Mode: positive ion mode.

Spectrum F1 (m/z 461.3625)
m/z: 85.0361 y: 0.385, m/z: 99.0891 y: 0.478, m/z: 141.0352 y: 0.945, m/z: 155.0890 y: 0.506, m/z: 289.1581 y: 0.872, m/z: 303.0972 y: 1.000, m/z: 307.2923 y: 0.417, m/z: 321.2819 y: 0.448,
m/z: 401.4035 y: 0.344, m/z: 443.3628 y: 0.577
Ion formula probably C29H49O4+. This scan alone may not settle the call. Some main peaks are unassigned, so the spectrum may be mixed. tR 82.0 min.

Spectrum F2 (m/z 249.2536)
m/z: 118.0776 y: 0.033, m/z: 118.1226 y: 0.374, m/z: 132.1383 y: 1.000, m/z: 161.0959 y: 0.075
Low-mass fragments fit 132.1383 C7H18NO+, 118.1226 C6H16NO+. No formula scored well. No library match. tR 82.1 min.

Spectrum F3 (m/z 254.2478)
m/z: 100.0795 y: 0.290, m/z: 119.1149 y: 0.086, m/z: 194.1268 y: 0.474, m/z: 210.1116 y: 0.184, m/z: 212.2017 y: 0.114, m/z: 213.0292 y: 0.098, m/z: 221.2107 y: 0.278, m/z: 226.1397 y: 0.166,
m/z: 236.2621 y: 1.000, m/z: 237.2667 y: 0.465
Losses from the precursor: C3H6 to 212.2017. Ion formula probably C16H32NO+. This scan alone may not settle the call. Some main peaks are unassigned, so the spectrum may be mixed. tR 82.2 min.

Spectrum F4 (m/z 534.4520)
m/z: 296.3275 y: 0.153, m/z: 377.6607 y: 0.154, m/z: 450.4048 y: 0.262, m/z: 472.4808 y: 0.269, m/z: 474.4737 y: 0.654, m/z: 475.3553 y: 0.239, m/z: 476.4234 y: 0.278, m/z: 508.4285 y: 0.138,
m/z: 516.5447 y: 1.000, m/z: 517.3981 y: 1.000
Ion formula probably C33H60NO4+. This scan alone may not settle the call. Some main peaks are unassigned, so the spectrum may be mixed. tR 82.2 min.

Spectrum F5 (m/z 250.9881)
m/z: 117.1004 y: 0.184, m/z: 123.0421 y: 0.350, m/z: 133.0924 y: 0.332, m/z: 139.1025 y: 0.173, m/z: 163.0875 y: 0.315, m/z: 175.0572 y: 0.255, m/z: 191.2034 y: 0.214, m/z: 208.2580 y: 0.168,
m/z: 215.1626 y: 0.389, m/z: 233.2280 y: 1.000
Likely inorganic or metal-containing ion. This scan alone may not settle the call. tR 82.3 min.

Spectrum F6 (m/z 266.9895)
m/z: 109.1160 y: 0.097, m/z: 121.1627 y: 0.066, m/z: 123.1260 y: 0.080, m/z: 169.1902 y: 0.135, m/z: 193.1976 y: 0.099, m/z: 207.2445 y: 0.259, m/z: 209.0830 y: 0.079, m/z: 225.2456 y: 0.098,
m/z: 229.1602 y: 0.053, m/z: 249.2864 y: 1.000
Likely inorganic or metal-containing ion. This scan alone may not settle the call. tR 82.4 min.

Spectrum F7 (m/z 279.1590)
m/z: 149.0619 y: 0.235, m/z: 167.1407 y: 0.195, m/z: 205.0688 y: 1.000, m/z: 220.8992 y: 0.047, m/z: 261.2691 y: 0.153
Ion formula probably C16H23O4+. Some main peaks are unassigned, so the spectrum may be mixed. tR 82.5 min.

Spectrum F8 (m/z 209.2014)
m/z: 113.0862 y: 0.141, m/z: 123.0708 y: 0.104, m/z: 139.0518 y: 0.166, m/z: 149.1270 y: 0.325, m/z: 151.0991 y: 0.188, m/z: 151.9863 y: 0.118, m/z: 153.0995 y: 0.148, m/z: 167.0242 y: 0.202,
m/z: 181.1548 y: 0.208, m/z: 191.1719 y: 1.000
Ion formula probably C13H25N2+. This scan alone may not settle the call. Some main peaks are unassigned, so the spectrum may be mixed. tR 82.6 min.

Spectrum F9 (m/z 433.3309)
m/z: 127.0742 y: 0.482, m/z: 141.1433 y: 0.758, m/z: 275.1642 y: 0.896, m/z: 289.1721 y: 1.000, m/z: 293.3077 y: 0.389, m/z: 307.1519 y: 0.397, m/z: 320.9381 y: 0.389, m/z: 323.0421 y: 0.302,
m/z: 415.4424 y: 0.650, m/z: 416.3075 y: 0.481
Assigned ions: 275.1642 C17H23O3+, 127.0742 C7H11O2+. Ion formula probably C27H45O4+. Some main peaks are unassigned, so the spectrum may be mixed. tR 82.6 min.

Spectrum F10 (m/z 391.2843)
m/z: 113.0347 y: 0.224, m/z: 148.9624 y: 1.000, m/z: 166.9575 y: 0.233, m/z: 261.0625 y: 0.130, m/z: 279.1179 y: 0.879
Ion formula probably C24H39O4+. This scan alone may not settle the call. Some main peaks are unassigned, so the spectrum may be mixed. tR 82.7 min.

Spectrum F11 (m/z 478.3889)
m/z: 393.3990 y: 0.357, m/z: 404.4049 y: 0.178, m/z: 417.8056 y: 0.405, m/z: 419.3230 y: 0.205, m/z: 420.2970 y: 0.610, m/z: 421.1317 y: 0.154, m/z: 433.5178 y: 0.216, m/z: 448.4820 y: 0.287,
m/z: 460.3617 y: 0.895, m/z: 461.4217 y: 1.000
Ion formula probably C29H52NO4+. Some main peaks are unassigned, so the spectrum may be mixed. tR 82.8 min.

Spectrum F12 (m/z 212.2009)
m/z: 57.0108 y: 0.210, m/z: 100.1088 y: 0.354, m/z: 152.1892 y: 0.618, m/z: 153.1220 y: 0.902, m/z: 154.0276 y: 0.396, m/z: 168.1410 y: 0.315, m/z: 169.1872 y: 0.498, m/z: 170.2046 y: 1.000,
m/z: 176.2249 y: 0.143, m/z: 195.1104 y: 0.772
Ion formula probably C13H26NO+. Some main peaks are unassigned, so the spectrum may be mixed. tR 82.9 min.

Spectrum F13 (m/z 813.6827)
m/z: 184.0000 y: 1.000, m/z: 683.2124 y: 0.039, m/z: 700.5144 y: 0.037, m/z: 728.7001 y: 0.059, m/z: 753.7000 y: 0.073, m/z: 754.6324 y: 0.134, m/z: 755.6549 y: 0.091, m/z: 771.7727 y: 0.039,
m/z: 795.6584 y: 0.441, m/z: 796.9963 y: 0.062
C47H94N2O6P+; most likely C47H93N2O6P as [M+H]+. No structure assigned. This scan alone may not settle the call. tR 82.9 min.

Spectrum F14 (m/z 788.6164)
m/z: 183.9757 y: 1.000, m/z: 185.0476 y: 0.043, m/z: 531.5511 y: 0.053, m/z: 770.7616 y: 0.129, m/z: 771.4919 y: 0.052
Ion formula probably C44H87NO8P+. tR 82.9 min.

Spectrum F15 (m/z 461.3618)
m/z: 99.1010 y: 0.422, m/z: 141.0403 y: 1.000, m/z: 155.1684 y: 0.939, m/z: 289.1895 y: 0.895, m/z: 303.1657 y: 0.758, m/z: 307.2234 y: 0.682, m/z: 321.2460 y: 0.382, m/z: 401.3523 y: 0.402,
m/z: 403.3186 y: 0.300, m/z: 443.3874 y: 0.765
The ion is C29H49O4+. This scan alone may not settle the call. Some main peaks are unassigned, so the spectrum may be mixed. tR 83.0 min.

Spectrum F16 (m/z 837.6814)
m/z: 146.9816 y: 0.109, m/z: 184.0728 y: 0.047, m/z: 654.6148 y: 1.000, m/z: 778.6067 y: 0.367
Losses from the precursor: C3H9N to 778.6067. Fragments: 778.6067 C44H86NNaO6P+, 654.6148 C42H81NNaO2+, 146.9816 C2H5NaO4P+. Probably SM 42:1;O2, C47H95N2O6P, as [M+Na]+. tR 83.0 min.

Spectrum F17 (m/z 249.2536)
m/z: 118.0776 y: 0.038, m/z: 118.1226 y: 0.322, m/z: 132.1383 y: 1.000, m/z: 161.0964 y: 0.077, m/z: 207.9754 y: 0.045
Low-mass fragments fit 132.1383 C7H18NO+, 118.1226 C6H16NO+. No formula scored well. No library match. tR 83.1 min.

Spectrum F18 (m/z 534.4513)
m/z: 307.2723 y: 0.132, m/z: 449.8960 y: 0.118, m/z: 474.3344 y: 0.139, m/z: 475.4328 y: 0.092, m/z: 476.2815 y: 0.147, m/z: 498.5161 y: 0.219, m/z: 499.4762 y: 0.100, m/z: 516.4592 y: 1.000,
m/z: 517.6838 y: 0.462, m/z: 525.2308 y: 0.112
Ion formula probably C33H60NO4+. This scan alone may not settle the call. Some main peaks are unassigned, so the spectrum may be mixed. tR 83.3 min.

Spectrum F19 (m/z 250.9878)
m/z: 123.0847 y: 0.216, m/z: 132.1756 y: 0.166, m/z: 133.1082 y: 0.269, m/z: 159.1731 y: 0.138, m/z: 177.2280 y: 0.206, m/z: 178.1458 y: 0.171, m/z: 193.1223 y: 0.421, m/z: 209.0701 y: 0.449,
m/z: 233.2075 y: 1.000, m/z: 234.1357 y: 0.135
Likely inorganic or metal-containing ion. This scan alone may not settle the call. tR 83.3 min.

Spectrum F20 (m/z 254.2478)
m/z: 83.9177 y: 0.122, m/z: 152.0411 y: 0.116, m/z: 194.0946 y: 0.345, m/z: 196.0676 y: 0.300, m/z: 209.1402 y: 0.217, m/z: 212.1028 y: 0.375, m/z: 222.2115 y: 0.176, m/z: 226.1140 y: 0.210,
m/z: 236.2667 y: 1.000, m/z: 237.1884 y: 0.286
Ion formula probably C16H32NO+. This scan alone may not settle the call. Some main peaks are unassigned, so the spectrum may be mixed. tR 83.4 min.

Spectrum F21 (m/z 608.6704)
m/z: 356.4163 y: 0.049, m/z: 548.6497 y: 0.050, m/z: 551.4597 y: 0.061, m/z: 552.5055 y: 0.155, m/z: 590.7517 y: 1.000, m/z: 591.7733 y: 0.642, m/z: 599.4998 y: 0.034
Likely inorganic or metal-containing ion. tR 83.5 min.

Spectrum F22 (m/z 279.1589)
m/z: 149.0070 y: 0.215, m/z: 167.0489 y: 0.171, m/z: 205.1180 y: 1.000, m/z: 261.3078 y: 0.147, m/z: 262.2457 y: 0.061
The ion is C16H23O4+. This scan alone may not settle the call. Some main peaks are unassigned, so the spectrum may be mixed. tR 83.6 min.

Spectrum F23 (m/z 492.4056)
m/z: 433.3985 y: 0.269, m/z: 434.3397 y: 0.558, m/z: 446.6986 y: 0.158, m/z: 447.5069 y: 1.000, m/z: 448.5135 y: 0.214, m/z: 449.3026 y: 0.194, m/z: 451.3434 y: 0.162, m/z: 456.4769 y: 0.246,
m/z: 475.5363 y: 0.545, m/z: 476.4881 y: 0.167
No formula scored well. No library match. tR 83.6 min.

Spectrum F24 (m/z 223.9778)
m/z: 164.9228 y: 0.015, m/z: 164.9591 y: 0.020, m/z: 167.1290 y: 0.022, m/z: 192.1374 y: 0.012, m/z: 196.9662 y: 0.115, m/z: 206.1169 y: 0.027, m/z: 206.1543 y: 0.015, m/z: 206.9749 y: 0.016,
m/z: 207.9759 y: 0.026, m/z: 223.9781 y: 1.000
Likely inorganic or metal-containing ion. tR 83.6 min.

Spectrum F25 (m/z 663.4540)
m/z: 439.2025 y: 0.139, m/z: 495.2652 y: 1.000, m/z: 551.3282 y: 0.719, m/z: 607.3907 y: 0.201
Losses from the precursor: C4H8 to 607.3907. Fragment formulas: 607.3907 C38H56O4P+, 551.3282 C34H48O4P+, 495.2652 C30H40O4P+. [M+H]+ of C42H63O4P, probably Tris(2,4-di-tert-butylphenyl)phosphate, CC(C)(C)c1ccc(OP(=O)(Oc2ccc(C(C)(C)C)cc2C(C)(C)C)Oc2ccc(C(C)(C)C)cc2C(C)(C)C)c(C(C)(C)C)c1. Likely class: Organic phosphoric acids and derivatives. tR 83.7 min.
Ranked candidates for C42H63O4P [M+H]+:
  Tris(2,4-di-tert-butylphenyl)phosphate, CC(C)(C)c1ccc(OP(=O)(Oc2ccc(C(C)(C)C)cc2C(C)(C)C)Oc2ccc(C(C)(C)C)cc2C(C)(C)C)c(C(C)(C)C)c1, p=0.80
  tris(3,5-ditert-butylphenyl) phosphate, CC(C)(C)c1cc(OP(=O)(Oc2cc(C(C)(C)C)cc(C(C)(C)C)c2)Oc2cc(C(C)(C)C)cc(C(C)(C)C)c2)cc(C(C)(C)C)c1, p=0.04
  not listed, p=0.16

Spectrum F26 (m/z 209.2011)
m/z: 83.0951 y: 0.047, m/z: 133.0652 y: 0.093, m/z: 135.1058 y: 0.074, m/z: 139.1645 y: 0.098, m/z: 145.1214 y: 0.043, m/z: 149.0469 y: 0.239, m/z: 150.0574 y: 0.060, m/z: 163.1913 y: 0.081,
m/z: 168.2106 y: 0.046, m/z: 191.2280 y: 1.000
The ion is C13H25N2+. This scan alone may not settle the call. Some main peaks are unassigned, so the spectrum may be mixed. tR 83.8 min.

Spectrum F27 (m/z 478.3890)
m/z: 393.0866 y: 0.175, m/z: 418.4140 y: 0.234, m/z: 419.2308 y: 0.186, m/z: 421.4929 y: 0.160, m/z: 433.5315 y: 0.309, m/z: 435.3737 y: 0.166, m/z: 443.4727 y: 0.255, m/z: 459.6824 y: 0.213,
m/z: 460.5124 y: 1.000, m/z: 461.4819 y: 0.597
Ion formula probably C29H52NO4+. Some main peaks are unassigned, so the spectrum may be mixed. tR 83.9 min.

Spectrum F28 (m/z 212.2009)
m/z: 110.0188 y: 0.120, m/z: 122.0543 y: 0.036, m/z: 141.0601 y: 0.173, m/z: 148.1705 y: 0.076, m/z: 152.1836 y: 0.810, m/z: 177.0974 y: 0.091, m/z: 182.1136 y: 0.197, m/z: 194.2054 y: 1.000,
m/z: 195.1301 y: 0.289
Ion formula probably C13H26NO+. Some main peaks are unassigned, so the spectrum may be mixed. tR 83.9 min.

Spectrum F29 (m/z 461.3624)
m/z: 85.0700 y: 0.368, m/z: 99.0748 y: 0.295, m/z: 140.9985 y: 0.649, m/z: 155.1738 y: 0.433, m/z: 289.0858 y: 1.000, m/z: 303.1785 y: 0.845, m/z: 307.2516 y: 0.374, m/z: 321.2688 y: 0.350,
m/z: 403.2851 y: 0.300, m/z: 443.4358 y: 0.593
The ion is C29H49O4+. This scan alone may not settle the call. Some main peaks are unassigned, so the spectrum may be mixed. tR 84.1 min.

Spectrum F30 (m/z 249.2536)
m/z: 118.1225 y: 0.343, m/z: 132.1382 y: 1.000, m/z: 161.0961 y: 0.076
Low-mass fragments fit 132.1382 C7H18NO+, 118.1225 C6H16NO+. No formula scored well. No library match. tR 84.2 min.

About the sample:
Organism: Homo sapiens
Instrument: LTQ Orbitrap Velos
Preparation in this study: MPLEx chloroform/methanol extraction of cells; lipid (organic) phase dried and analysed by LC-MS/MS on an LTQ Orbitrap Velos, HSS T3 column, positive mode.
Material: primary lung fibroblasts
Treatment: mock infection (no virus)
Method: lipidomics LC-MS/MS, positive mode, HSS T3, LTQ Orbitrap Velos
Time: 12 h
Study: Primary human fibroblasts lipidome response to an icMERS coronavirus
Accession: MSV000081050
